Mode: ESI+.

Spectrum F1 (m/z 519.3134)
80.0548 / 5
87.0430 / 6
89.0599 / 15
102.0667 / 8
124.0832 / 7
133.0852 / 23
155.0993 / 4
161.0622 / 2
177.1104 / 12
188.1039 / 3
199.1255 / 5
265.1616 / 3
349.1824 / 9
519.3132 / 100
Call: Low-mass fragments fit 89.0599 C4H9O2+. No confident formula. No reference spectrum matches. Observed at 4.7 min.

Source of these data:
Organism: Homo sapiens
Acquired on: maXis
Study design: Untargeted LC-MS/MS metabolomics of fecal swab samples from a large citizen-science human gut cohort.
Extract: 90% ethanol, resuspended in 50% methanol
Clinical group: unhealthy (not otherwise specified)
Material: feces
Title: AmericanGut3K dataset
